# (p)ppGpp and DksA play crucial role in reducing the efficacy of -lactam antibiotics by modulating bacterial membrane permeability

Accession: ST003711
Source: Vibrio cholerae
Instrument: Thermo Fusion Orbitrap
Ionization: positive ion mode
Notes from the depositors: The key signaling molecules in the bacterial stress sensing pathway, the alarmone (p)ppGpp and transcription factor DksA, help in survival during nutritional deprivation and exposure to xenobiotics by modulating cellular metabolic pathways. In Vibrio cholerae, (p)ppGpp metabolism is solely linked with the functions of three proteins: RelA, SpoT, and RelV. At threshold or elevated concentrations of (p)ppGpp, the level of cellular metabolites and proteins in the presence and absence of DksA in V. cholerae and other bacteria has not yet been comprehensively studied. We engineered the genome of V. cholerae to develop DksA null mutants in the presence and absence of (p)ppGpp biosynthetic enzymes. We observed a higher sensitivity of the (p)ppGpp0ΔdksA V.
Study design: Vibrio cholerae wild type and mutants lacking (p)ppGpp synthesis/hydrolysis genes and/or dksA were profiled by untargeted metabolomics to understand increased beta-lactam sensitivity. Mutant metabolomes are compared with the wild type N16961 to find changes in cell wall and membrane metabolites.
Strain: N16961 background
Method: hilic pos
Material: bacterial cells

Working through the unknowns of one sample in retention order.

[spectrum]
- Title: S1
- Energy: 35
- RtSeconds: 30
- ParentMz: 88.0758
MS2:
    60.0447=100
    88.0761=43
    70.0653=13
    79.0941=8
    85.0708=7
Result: Ion C4H10NO+, likely [M+H]+ of C4H9NO; structure open. Confidence 0.83.
Fragment ions: 88.0761 C4H10NO+ precursor; 70.0653 C4H8N+ loss of H2O; 60.0447 C2H6NO+ loss of C2H4
Possible structures for C4H9NO [M+H]+ (probability): N-ethylacetamide, CCNC(C)=O 0.30; Butyramide, CCCC(N)=O 0.16; something else 0.54

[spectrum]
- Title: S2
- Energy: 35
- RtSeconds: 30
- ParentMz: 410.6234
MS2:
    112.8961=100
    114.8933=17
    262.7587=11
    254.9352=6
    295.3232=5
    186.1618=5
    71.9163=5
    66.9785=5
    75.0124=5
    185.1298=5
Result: Likely inorganic or metal-containing ion. This scan alone may not settle the call. Confidence 0.78.

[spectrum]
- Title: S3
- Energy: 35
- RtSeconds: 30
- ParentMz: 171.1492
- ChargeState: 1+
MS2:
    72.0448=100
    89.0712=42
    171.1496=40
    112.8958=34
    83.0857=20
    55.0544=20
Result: Tentatively 3-Cyclohexyl-1,1-dimethylurea, CN(C)C(=O)NC1CCCCC1 (C9H18N2O, [M+H]+). Confidence 0.60.
Fragment ions: 171.1496 C9H19N2O+ precursor; 89.0712 C3H9N2O+ loss of C6H10; 83.0857 C6H11+ loss of C3H8N2O; 72.0448 C3H6NO+ loss of C6H13N; 55.0544 C4H7+
Possible structures for C9H18N2O [M+H]+ (probability): 3-Cyclohexyl-1,1-dimethylurea, CN(C)C(=O)NC1CCCCC1 0.60; N,N,4,4,6-pentamethyl-5,6-dihydro-1,3-oxazin-2-amine, CC1CC(C)(C)N=C(N(C)C)O1 0.05; something else 0.35

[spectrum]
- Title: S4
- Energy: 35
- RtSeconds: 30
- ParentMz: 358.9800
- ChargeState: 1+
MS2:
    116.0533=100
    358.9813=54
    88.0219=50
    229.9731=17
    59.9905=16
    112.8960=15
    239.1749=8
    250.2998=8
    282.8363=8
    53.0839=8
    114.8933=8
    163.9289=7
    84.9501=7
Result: Likely aluminium adduct ion: AlC15H8O7S+. Confidence 0.62.

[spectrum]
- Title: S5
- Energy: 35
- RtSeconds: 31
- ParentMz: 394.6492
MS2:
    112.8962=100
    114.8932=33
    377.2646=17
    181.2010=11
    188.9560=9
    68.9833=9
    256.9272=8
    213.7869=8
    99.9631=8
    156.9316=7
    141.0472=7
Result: Likely inorganic or metal-containing ion. This scan alone may not settle the call. Confidence 0.78.

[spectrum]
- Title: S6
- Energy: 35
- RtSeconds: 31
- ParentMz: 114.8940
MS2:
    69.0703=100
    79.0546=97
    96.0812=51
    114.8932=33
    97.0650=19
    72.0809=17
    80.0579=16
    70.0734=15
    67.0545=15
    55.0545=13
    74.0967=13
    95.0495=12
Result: No confident formula. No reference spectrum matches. The spectrum may be mixed.

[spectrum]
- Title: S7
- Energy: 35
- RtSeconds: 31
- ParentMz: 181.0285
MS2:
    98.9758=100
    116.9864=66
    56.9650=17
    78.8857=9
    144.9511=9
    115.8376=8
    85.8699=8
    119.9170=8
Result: Likely inorganic or metal-containing ion. Confidence 0.80.

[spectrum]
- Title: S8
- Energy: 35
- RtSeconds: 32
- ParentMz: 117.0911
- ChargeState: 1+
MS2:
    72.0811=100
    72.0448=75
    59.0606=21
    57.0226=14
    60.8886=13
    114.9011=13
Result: Tentative composition C6H13O2+. Possibly formed in the source. Much of the strong signal is not assigned to this ion. The spectrum may be mixed.

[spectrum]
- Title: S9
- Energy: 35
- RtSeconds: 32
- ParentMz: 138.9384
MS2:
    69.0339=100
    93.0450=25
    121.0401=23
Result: Tentative composition C4HClNaS+. This scan alone may not settle the call. Much of the strong signal is not assigned to this ion. The spectrum may be mixed.

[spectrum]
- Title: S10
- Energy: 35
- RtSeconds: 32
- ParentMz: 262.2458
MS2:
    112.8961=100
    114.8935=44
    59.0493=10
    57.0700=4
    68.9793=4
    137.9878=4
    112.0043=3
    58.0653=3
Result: Composition C15H33O3+; not identified further. What was isolated is the M+1 isotope of that ion. The spectrum may be mixed.

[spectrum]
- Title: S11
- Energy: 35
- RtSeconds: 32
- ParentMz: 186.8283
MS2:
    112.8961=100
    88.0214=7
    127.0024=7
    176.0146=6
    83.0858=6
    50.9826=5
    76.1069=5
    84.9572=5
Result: Likely inorganic or metal-containing ion. This scan alone may not settle the call. Confidence 0.78.

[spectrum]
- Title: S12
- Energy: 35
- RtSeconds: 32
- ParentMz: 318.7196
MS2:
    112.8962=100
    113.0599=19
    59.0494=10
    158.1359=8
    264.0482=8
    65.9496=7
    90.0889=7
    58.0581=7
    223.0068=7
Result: Likely inorganic or metal-containing ion. Confidence 0.80. The spectrum may be mixed.

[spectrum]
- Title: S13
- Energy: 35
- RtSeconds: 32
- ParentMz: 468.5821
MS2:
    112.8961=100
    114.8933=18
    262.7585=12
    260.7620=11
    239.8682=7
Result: Likely inorganic or metal-containing ion. Confidence 0.80.

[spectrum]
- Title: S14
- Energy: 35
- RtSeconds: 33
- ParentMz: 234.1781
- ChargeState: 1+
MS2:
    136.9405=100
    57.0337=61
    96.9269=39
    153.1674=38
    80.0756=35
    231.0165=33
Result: Composition C12H25O4+; not identified further. What was isolated is the M+1 isotope of that ion. The spectrum may be mixed.

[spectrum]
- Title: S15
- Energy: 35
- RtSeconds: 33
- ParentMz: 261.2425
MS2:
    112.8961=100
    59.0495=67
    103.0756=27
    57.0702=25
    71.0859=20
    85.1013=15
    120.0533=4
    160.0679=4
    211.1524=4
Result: Ion C15H33O3+, likely [M+H]+ of C15H32O3; structure open. Likely class: Organooxygen compounds. Confidence 0.95.
Fragment ions: 103.0756 C5H11O2+; 85.1013 C6H13+; 71.0859 C5H11+; 59.0495 C3H7O+; 57.0702 C4H9+
Possible structures for C15H32O3 [M+H]+ (probability): 1-[2-(2-methoxyethoxy)ethoxy]decane, CCCCCCCCCCOCCOCCOC 0.45; something else 0.55
